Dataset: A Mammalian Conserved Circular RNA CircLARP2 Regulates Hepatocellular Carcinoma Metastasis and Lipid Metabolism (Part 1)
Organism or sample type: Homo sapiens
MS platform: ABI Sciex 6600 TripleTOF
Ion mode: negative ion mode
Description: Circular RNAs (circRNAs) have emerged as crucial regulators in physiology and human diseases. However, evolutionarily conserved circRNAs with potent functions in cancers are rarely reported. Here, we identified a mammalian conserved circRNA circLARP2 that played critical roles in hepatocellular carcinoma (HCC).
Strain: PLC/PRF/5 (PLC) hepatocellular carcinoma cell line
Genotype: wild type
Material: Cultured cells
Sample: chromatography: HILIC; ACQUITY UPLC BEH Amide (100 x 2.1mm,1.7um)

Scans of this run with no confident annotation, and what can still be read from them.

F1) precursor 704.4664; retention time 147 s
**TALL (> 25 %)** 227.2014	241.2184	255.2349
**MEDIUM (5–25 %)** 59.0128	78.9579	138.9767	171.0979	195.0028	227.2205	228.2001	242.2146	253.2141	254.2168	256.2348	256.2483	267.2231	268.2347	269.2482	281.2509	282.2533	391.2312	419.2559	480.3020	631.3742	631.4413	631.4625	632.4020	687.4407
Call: Small ions: 59.0128 C2H3O2-. The spectrum may be mixed.

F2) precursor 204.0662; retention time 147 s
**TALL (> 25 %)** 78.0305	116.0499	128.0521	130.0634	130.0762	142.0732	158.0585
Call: Ion formula C11H10NO3-; adduct and structure open.

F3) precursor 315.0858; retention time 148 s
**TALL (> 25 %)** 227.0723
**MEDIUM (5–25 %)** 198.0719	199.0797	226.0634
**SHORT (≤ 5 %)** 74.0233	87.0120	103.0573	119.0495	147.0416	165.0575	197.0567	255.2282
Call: Ion formula probably C17H15O6-. A better scan would help confirm this. Estimated probability 0.69.
Peaks:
- 227.0723 = C14H11O3- (loss of C3H4O3)

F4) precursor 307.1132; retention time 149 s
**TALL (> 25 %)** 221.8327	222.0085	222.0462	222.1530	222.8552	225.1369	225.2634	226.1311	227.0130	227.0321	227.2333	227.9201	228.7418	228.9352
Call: Ion formula C15H19N2O3S-; adduct and structure open. A better scan would help confirm this. Much of the strong signal is not assigned to this ion.

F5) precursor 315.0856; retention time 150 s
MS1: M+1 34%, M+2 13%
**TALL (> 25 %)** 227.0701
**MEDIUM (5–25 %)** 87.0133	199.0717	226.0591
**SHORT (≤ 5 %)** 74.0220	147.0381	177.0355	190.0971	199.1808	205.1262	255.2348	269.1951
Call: Ion formula probably C17H15O6-. A better scan would help confirm this. Estimated probability 0.72.
Peaks:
- 227.0701 = C14H11O3- (loss of C3H4O3)

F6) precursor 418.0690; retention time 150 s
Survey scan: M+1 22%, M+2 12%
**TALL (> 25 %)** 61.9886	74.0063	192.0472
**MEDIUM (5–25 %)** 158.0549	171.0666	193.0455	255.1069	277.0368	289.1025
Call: Ranked ion formulas (unconfirmed): C16H15F3N3O5S-, score 0.40.

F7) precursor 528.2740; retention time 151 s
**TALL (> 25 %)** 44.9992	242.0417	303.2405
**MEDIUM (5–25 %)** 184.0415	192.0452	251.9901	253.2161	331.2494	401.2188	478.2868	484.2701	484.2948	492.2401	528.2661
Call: Ion formula probably C24H44NNaO8P-. Another ion of the same compound would help confirm this. Estimated probability 0.55.
Peaks:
- 528.2661 = C24H44NNaO8P- (precursor)
- 331.2494 = C18H35O5-
- 184.0415 = C11H6NO2-
- 44.9992 = CHO2-

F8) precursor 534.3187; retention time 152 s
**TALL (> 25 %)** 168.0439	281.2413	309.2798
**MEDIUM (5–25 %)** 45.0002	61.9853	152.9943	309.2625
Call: Tentatively the lipid PE 21:1 (C26H50NO8P, [M-H]-). A better scan would help confirm this. Estimated probability 0.57.
Peaks:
- 309.2798 = C20H37O2-
- 168.0439 = C4H11NO4P-

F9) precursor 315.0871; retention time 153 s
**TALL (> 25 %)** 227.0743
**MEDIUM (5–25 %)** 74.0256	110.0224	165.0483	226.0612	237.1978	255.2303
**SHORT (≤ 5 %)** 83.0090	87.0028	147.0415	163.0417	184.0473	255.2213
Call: Ion formula probably C17H15O6-. Much of the strong signal is not assigned to this ion.

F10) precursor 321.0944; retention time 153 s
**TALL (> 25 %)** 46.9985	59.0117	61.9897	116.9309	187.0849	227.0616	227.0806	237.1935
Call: Ion formula probably C12H21N2O4S2-. A better scan would help confirm this.

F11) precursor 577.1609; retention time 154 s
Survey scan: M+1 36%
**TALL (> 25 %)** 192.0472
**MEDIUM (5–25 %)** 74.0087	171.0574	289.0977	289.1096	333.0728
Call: Ranked ion formulas (unconfirmed): C24H35O12P2-, score 0.45.

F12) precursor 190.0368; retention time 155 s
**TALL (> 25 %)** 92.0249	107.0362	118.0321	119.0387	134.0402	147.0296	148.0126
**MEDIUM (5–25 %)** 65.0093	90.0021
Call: Ion formula probably C7H4N5O2-. Much of the strong signal is not assigned to this ion.

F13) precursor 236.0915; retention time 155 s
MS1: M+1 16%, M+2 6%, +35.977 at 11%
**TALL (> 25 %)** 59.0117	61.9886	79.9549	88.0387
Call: Ion formula C12H14NO4-; adduct and structure open. A better scan would help confirm this. Much of the strong signal is not assigned to this ion.

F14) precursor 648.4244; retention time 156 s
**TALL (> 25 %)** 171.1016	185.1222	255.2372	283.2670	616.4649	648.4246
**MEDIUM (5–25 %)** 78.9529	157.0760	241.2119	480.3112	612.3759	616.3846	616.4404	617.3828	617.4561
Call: Ion formula probably C33H63NO9P-. A better scan would help confirm this. The spectrum may be mixed.

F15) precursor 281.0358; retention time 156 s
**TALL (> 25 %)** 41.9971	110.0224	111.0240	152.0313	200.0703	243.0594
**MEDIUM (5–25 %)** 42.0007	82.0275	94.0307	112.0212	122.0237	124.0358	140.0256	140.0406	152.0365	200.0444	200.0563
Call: Small ions: 94.0307 C5H4NO-. Ranked ion formulas (unconfirmed): C10H9N4O4S-, score 0.48.

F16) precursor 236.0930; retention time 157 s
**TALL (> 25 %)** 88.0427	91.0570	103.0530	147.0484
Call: Likely formula C12H15NO4 ([M-H]-, ion C12H14NO4-). Much of the strong signal is not assigned to this ion.

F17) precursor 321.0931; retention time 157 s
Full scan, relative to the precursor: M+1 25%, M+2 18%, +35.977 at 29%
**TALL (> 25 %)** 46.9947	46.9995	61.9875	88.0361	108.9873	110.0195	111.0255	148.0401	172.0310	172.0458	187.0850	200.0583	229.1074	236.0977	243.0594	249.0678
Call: Ion formula C12H21N2O4S2-; adduct and structure open. Likely class: Carboxylic acids and derivatives. A better scan would help confirm this. Estimated probability 0.96.
Peaks:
- 236.0977 = C9H18NO4S- (loss of C3H3NS)
- 200.0583 = C9H14NS2-
- 172.0310 = C6H8N2O2S-•
- 148.0401 = C8H6NO2-
- 110.0195 = C6H6S-•
- 108.9873 = C4HN2S-

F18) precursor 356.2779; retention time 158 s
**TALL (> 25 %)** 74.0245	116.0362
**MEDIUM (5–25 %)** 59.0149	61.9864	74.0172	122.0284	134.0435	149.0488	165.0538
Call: Small ions: 74.0245 C2H4NO2-, 59.0149 C2H3O2-.

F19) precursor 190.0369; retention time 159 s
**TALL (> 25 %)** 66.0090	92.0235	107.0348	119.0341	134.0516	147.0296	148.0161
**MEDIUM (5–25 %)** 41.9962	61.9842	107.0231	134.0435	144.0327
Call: Ion formula probably C7H4N5O2-. Much of the strong signal is not assigned to this ion.
